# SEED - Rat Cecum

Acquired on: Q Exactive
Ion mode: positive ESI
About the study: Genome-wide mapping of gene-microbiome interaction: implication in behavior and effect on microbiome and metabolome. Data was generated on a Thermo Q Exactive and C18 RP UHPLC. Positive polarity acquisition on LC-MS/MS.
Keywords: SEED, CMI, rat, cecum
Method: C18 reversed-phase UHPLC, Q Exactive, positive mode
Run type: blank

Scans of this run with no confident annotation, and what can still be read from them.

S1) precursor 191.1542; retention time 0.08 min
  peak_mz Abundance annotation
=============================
 126.0834         5
 148.1119        85 C10H14N+ loss of C2H5N
 191.1537       100 C12H19N2+ precursor
Annotation: Likely formula C12H18N2 ([M+H]+, ion C12H19N2+). A better scan would help confirm this. (p = 0.84)

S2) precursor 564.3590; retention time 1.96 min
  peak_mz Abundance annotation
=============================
  87.0441        11 C4H7O2+
  89.0598       100 C4H9O2+ from *CCOCCO
 127.8779         5
 133.0861        53 C6H13O3+ from *CCOCCOCCO
 177.1122         9 C8H17O4+ from *CCOCCOCCOCCO
 355.7625         7
Annotation: Likely dodecaethylene glycol, OCCOCCOCCOCCOCCOCCOCCOCCOCCOCCOCCOCCO (C24H50O13, [M+NH4]+). Class: Organooxygen compounds. (p = 0.86).
Ranked candidates for C24H50O13 [M+NH4]+: dodecaethylene glycol, OCCOCCOCCOCCOCCOCCOCCOCCOCCOCCOCCOCCO, p=0.86; none of these, p=0.14

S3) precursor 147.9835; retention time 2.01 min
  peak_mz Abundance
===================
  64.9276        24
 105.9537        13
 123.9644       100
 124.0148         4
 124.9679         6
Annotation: Likely inorganic or metal-containing ion. (p = 0.80)

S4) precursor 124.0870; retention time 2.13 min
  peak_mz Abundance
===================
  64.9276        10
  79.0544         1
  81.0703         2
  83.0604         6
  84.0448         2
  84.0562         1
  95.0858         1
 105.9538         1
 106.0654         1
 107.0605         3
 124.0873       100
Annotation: Ion formula probably C6H10N3+. Possibly formed in the source.

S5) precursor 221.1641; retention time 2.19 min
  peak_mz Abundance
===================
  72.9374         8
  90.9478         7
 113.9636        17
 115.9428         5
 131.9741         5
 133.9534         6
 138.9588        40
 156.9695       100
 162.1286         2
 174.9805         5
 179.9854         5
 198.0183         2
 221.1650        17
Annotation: Likely inorganic or metal-containing ion. (p = 0.80)

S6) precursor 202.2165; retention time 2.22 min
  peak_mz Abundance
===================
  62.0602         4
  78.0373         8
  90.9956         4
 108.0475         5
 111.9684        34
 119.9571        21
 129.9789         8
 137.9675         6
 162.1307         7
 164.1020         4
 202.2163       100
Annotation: Likely inorganic or metal-containing ion. (p = 0.80)

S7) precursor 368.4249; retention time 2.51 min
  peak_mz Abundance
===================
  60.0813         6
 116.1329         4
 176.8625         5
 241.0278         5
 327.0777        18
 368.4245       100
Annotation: Ion formula probably C25H54N+.

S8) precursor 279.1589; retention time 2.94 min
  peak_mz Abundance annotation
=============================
  71.0858         6  C5H11+
 100.0258         7
 149.0236       100 C8H5O3+
 219.0576        15
Annotation: Likely formula C16H22O4 ([M+H]+, ion C16H23O4+). (p = 0.84).
Ranked candidates for C16H22O4 [M+H]+: Octyl hydrogen phthalate, CCCCCCCCOC(=O)c1ccccc1C(=O)O, p=0.35; MEHP, CCCCC(CC)COC(=O)c1ccccc1C(=O)O, p=0.09; Diisobutyl phthalate, CC(C)COC(=O)c1ccccc1C(=O)OCC(C)C, p=0.07; Dibutyl phthalate, CCCCOC(=O)c1ccccc1C(=O)OCCCC, p=0.06; 2-Methyl butyl propyl phthalate, CCCOC(=O)c1ccccc1C(=O)OCC(C)CC, p=0.05; none of these, p=0.38

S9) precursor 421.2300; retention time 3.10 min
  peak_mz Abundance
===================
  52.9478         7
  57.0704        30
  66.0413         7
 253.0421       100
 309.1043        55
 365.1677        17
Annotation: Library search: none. Formula candidates: C26H33N2OS+, score 0.36. Precursor loses C4H8 to 365.1677.

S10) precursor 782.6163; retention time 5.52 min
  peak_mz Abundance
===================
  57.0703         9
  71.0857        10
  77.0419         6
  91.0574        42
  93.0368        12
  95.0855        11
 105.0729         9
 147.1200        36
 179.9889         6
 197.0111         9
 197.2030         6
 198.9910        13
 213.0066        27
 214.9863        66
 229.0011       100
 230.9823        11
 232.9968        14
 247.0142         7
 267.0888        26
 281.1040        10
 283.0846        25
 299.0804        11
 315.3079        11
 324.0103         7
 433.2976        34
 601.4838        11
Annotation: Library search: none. No confident formula.

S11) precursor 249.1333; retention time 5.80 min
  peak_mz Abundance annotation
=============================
  50.9476         4
  53.0362         5
  63.8912         6
  90.9770        10
 106.8614         6
 121.9663         8
 124.0870        12 C6H10N3+
 137.0830         6 C6H9N4+
 148.0874        11 C8H10N3+
 149.0711         8 C8H9N2O+
 150.0661         7 C7H8N3O+ loss of C5H9NO
 151.1405         7
 190.0594        10
 190.0760         6
 190.0968       100 C10H12N3O+ loss of C2H5NO
 191.0936        15
 191.1188         9
 207.1247        40 C10H15N4O+ loss of C2H2O
 249.1360        41 C12H17N4O2+ precursor
Annotation: Ion formula probably C12H17N4O2+. This ion alone may not settle the call. (p = 0.68)

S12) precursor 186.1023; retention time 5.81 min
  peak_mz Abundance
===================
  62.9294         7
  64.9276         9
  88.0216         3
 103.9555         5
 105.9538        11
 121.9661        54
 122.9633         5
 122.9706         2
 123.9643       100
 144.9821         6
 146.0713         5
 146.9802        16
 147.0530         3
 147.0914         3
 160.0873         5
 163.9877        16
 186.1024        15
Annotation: Ion formula probably C11H12N3+. This ion alone may not settle the call. Some main peaks are unassigned, so the spectrum may be mixed.

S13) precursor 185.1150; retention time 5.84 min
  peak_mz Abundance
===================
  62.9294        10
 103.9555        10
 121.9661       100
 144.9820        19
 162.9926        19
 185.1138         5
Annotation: Likely inorganic or metal-containing ion. (p = 0.80)

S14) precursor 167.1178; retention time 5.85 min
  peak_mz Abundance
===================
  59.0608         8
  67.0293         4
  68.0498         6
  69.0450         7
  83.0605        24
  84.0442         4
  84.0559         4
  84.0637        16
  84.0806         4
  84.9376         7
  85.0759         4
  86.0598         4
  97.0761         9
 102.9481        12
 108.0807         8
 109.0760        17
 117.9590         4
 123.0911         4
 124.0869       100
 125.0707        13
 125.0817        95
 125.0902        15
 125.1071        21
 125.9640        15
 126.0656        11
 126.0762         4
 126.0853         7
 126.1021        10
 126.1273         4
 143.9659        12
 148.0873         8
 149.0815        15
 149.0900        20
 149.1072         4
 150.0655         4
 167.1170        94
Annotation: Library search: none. No confident formula. Precursor loses C2H2O to 125.1071, C3H6 to 125.0707.

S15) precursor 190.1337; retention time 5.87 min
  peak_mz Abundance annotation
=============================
  73.0287         1
  83.0605         2 C4H7N2+
  95.0606         1 C5H7N2+ loss of C6H9N
 107.0603         6 C6H7N2+ loss of C5H9N
 108.0557        10 C5H6N3+ loss of C6H10
 108.0807         3 C7H10N+ loss of C4H6N2
 109.0761         5 C6H9N2+ loss of C5H7N
 121.9663         3
 122.0711         1 C6H8N3+ loss of C5H8
 123.0920         1 C7H11N2+ loss of C4H5N
 124.0872         2 C6H10N3+ loss of C5H6
 125.0707         1
 132.0556         4 C7H6N3+ loss of C4H10
 132.0809         3 C9H10N+ loss of C2H6N2
 135.0918         1 C8H11N2+ loss of C3H5N
 147.0917         3 C9H11N2+ loss of C2H5N
 148.0867        16 C8H10N3+ loss of C3H6
 148.1120         3 C10H14N+ loss of CH2N2
 148.9771         3
 149.0707         5
 149.0822        12
 149.1072         8 C9H13N2+ loss of C2H3N
 150.0657         2
 150.0918         2
 150.1027         5 C8H12N3+ loss of C3H4
 150.1152         3 C9H14N2+•
 151.1104         4 C8H13N3+•
 161.0945         1
 162.1026         4 C9H12N3+ loss of C2H4
 163.0978         1
 172.0866        10
 173.0813        10
 173.1054         6
 174.1028         2 C10H12N3+ loss of CH4
 175.1108         3 C10H13N3+•
 190.1340       100 C11H16N3+ precursor
Annotation: Ion formula probably C11H16N3+. This ion alone may not settle the call. (p = 0.88)
